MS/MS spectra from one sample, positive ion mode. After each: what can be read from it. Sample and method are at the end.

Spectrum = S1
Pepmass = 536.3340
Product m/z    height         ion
104.108        138            C5H14NO+
125.000        32
184.074        999
185.077        61
255.210        220            C19H27+
309.254        67             C16H38O3P+
327.271        49             C23H35O+
381.314        41             C20H46O4P+
399.323        32
518.325        90             C26H49NO7P+ loss of H2O
Ion C26H51NO8P+, likely [M+H]+ of C26H50NO8P; structure open. Estimated probability 0.93. RT 4.9 min.

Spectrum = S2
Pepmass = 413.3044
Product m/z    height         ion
95.087         395            C7H11+
107.086        359            C8H11+
109.104        364
121.103        412            C9H13+
135.118        693            C10H15+
144.104        347
145.104        556
147.116        404            C11H15+
189.166        270
191.179        999            C14H23+
209.190        357            C14H25O+
213.165        350            C16H21+
215.178        284            C16H23+
413.306        803            C27H41O3+ precursor
Ion formula probably C27H41O3+. Estimated probability 0.80. RT 5.1 min.

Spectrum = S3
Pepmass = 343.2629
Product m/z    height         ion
107.088        131
144.099        128
145.102        132            C11H13+
157.103        118
159.111        176
171.114        135
173.133        207            C13H17+
185.133        118            C14H17+
199.141        136
253.196        999            C19H25+ loss of C4H10O2
254.201        278
255.212        252            C19H27+ loss of C4H8O2
271.205        112            C19H27O+ loss of C4H8O
325.253        137            C23H33O+ loss of H2O
Ion formula probably C23H35O2+. Estimated probability 0.80. RT 4.9 min.
Chance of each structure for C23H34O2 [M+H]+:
- CC=C1CCC2C3CCC4CC(OC(C)=O)CCC4(C)C3=CCC12C, p=0.10
- CC12CCC(O)CC1=CCC1C2CCC2(C)C1CC1CCCC(=O)C12, p=0.06
- C=CC(C=O)C1CCC2C3CC=C4CC(O)CCC4(C)C3CCC12C, p=0.04
- something else, p=0.80

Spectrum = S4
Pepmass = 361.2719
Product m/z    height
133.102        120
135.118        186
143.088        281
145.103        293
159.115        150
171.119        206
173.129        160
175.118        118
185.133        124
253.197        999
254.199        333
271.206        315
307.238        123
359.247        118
Ion formula probably C23H37O3+. Some main peaks are unassigned, so the spectrum may be mixed. RT 4.9 min.

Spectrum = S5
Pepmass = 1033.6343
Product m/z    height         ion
271.204        38
365.319        294            C27H41+
366.322        91
383.329        999            C27H43O+
384.332        296
385.337        46
401.341        317            C27H45O2+
402.344        94
419.348        30
463.286        255
464.286        86
481.296        641
482.301        199
483.298        51
Ion formula probably C54H97O14S2+. Estimated probability 0.57. RT 5.4 min.

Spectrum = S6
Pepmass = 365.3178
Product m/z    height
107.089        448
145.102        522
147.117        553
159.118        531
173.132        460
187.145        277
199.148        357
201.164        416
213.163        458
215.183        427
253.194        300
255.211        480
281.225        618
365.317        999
Candidate ion formulas, none certain: C27H41+ (score 0.53, explains 73%). If C27H41+: peaks explained: 281.225 C21H29+, 255.211 C19H27+, 253.194 C19H25+, 213.163 C16H21+, 201.164 C15H21+, 199.148 C15H19+, 173.132 C13H17+, 159.118 C12H15+, 147.117 C11H15+, 145.102 C11H13+. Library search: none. RT 5.3 min.

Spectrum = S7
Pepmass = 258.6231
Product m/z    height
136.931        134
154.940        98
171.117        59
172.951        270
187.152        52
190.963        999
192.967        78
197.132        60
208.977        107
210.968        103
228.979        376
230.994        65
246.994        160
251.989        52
Reads as inorganic or metal-containing ion. Estimated probability 0.80. RT 5.7 min.

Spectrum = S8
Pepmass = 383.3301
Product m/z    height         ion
135.111        265
147.117        275            C11H15+
159.116        471            C12H15+
171.114        321
173.135        429
199.148        337            C15H19+
201.163        405            C15H21+
213.165        391            C16H21+
215.173        289
227.181        415            C17H23+
239.181        278            C18H23+
255.211        463            C19H27+
281.221        288
365.315        999
Ion formula C27H43O+; adduct and structure open. Class: Steroids and steroid derivatives. Estimated probability 0.99. RT 5.3 min.
Chance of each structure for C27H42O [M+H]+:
- 7-dehydrodesmosterol, CC(C)=CCCC(C)C1CCC2C3=CC=C4CC(O)CCC4(C)C3CCC21C, p=0.11
- C=C(C)CCCC(C)C1CCC2C3=CC=C4CC(O)CCC4(C)C3CCC21C, p=0.09
- C=C(C)CC=CC(C)C1CCC2C3CC=C4CC(O)CCC4(C)C3CCC12C, p=0.07
- 5,7,22-Cholestatrien-3beta-ol, CC(C)CC=CC(C)C1CCC2C3=CC=C4CC(O)CCC4(C)C3CCC21C, p=0.06
- zymosterone, CC(C)=CCCC(C)C1CCC2C3=C(CCC21C)C1(C)CCC(=O)CC1CC3, p=0.03
- something else, p=0.64

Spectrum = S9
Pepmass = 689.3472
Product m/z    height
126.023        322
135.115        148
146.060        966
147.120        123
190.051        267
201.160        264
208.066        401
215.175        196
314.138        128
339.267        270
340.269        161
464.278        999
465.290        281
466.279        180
No confident formula. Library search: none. RT 5.2 min.

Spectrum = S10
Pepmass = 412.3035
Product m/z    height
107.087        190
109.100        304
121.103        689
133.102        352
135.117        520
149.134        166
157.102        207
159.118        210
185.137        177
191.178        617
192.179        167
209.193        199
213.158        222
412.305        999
Ion formula probably C23H42NO5+. RT 5.1 min.

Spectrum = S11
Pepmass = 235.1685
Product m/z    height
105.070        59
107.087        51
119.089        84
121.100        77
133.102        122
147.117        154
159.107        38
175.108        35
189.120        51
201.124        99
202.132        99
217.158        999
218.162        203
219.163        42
Precursor loses H2O to 217.158. Candidate ion formulas, none certain: C15H23O2+ (score 0.92, explains 41%). If C15H23O2+: main product ions: 217.158 C15H21O+, 147.117 C11H15+, 133.102 C10H13+, 105.070 C8H9+. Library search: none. RT 6.3 min.

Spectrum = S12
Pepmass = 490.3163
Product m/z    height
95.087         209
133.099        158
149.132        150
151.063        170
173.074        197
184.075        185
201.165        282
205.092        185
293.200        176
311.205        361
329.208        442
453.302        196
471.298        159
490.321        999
Fragments with one fitting formula: 95.087 C7H11+. No confident formula. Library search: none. RT 5.2 min.

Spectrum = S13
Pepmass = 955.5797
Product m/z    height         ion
104.109        131
184.073        257
216.064        72
306.278        69             C20H36NO+
337.272        999
338.279        201
417.239        64
460.280        233
461.284        64
478.291        713
479.294        221
520.337        652
521.341        175
542.321        75
Tentatively the lipid LPE 18:2 (C23H44NO7P, [2M+H]+). This ion alone may not settle the call. Estimated probability 0.69. RT 5.7 min.

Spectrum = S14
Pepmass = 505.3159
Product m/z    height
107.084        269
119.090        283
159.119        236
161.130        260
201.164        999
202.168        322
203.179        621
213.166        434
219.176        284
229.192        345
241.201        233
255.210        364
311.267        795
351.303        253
No confident formula. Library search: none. RT 5.1 min.

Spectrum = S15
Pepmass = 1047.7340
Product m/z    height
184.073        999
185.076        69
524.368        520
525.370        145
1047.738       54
Ion formula probably C52H109N2O14P2+. Class: Glycerophospholipids. Estimated probability 0.80. RT 6.3 min.

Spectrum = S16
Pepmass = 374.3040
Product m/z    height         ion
133.101        342            C10H13+
147.119        342
159.116        340            C12H15+
175.150        366
177.128        481            C12H17O+
199.146        351
201.163        484            C15H21+
213.163        330            C16H21+
215.180        404            C16H23+
227.182        330
339.261        434
355.260        999
356.266        424
356.292        455            C24H38NO+ loss of H2O
Ion formula probably C24H40NO2+. Estimated probability 0.54. RT 5.1 min.

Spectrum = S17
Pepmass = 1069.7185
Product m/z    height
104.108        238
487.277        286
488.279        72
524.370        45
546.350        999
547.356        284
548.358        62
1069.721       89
Ion formula C52H108N2NaO14P2+; adduct and structure open. Some main peaks are unassigned, so the spectrum may be mixed. RT 6.4 min.

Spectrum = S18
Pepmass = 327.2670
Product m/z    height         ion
107.085        256            C8H11+
121.100        141
131.086        154            C10H11+
145.101        234            C11H13+
147.119        486
159.116        319            C12H15+
161.133        410            C12H17+
171.117        182            C13H15+
173.134        239            C13H17+
187.152        154
189.166        120
199.143        192
255.213        999            C19H27+ loss of C4H8O
256.213        211
Ion formula probably C23H35O+. This ion alone may not settle the call. Estimated probability 0.80. RT 5.6 min.

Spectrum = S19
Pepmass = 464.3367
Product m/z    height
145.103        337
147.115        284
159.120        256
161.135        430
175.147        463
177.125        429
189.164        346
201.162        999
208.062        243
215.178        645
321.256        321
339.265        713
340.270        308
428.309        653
Ion formula C27H46NO5+; adduct and structure open. This scan alone may not settle the call. RT 5.2 min.

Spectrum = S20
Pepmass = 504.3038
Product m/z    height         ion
109.104        43
120.967        357
164.008        189            C2H8NNaO4P+
184.075        76
195.002        76
285.278        88             C18H37O2+
341.303        999            C21H41O3+
342.305        236
343.309        39
363.274        51
461.263        172            C21H43NaO7P+ loss of C2H5N
462.274        45
477.220        44
504.308        75             C23H48NNaO7P+ precursor
Likely the lipid LPE 18:0 (C23H48NO7P, [M+Na]+). Estimated probability 0.74. RT 6.3 min.

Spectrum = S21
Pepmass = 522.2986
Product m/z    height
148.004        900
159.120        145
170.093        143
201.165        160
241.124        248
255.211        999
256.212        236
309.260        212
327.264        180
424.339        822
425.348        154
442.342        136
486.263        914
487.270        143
Precursor loses SO3 to 442.342. No confident formula. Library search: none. RT 4.9 min.

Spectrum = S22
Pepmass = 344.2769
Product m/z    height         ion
105.070        131            C8H9+
119.084        120            C9H11+
121.102        203            C9H13+
135.114        143
145.102        160            C11H13+
147.116        191            C11H15+
159.117        129            C12H15+
161.135        277
163.149        171            C12H19+
173.133        185            C13H17+
175.147        176            C13H19+
187.146        180
255.212        999            C19H27+ loss of H11NO4
329.241        314
Ion formula probably C19H38NO4+. Class: Fatty Acyls. This scan alone may not settle the call. Estimated probability 0.85. RT 5.0 min.

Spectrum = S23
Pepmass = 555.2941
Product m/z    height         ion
126.022        235
147.121        208            C8H19S+
184.070        281
236.056        436
253.197        288
255.210        211
321.254        345
379.297        239
439.317        205
457.325        999
458.335        343
475.343        507            C27H48NaO5+ loss of SO3
502.295        403
504.316        339
Ion C27H48NaO8S+, likely [M+Na]+ of C27H48O8S; structure open. Class: Steroids and steroid derivatives. This scan alone may not settle the call. Estimated probability 0.71. RT 4.9 min.

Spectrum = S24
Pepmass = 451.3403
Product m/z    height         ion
107.086        375            C8H11+
121.102        373            C9H13+
135.118        543            C10H15+
149.133        461            C11H17+
157.086        712            C8H13O3+
159.118        533            C12H15+
175.149        518            C13H19+
189.167        390
201.166        851            C15H21+
215.177        759
311.256        999            C19H35O3+
323.271        388
397.303        825
415.318        909            C27H43O3+ loss of 2 H2O
[M+H]+ of C27H46O5; best candidate, uncertain: 3alpha,7alpha,24-trihydroxy-5beta-cholestan-26-oic acid, CC(CCC(O)C(C)C(=O)O)C1CCC2C3C(O)CC4CC(O)CCC4(C)C3CCC12C. Class: Steroids and steroid derivatives. Estimated probability 0.66. RT 5.6 min.
Chance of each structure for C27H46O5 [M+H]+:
- 3alpha,7alpha,24-trihydroxy-5beta-cholestan-26-oic acid, CC(CCC(O)C(C)C(=O)O)C1CCC2C3C(O)CC4CC(O)CCC4(C)C3CCC12C, p=0.66
- 3alpha,12alpha,24R-Trihydroxy-5beta-cholestan-26-oic acid, CC(CCC(O)C(C)C(=O)O)C1CCC2C3CCC4CC(O)CCC4(C)C3CC(O)C12C, p=0.11
- CC(CCC(O)C(C)C(=O)O)C1CCC2C3CC(O)C4CC(O)CCC4(C)C3CCC12C, p=0.03
- something else, p=0.20

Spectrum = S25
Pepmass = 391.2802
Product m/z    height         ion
119.085        231            C9H11+
131.086        177            C10H11+
135.118        209            C10H15+
147.116        396            C11H15+
159.118        218            C12H15+
161.132        228            C12H17+
187.147        179            C14H19+
201.165        207            C15H21+
213.163        436            C16H21+
215.183        179
247.164        212
255.214        356
355.263        999            C24H35O2+ loss of 2 H2O
356.262        264
Ion C24H39O4+, likely [M+H]+ of C24H38O4; structure open. This scan alone may not settle the call. Estimated probability 0.72. RT 5.0 min.
Chance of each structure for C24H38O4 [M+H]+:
- CC(CCC(=O)O)C1CCC2C3CC(=O)C4CC(O)CCC4(C)C3CCC12C, p=0.05
- 3a,7k-chenodeoxy-cholic-acid, CC(CCC(=O)O)C1CCC2C3C(=O)CC4CC(O)CCC4(C)C3CCC12C, p=0.05
- something else, p=0.90

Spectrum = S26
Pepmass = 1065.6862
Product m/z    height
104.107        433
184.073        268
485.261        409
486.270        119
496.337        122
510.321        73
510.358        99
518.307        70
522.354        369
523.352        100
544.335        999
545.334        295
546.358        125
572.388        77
Ion formula C52H104N2NaO14P2+; adduct and structure open. Some main peaks are unassigned, so the spectrum may be mixed. RT 6.1 min.

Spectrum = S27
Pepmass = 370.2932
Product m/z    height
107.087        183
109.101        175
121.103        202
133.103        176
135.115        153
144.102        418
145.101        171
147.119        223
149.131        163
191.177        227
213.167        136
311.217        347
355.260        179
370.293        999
Ion formula probably C21H40NO4+. RT 5.2 min.

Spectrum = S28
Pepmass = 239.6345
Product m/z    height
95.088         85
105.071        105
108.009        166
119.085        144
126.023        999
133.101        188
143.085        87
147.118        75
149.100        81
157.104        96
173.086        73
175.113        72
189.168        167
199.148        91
No confident formula. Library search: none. RT 4.9 min.

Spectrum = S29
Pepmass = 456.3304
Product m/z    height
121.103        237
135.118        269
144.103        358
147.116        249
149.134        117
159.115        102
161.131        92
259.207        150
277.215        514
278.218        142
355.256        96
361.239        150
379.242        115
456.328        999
Fragments with one fitting formula: 135.118 C10H15+, 121.103 C9H13+. No confident formula. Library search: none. RT 5.0 min.

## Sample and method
Source given for the study: animalia
Acquired on: maXis
Preparation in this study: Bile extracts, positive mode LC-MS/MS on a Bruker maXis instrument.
Method: positive mode LC-MS/MS, maXis
Material: bile
Dataset: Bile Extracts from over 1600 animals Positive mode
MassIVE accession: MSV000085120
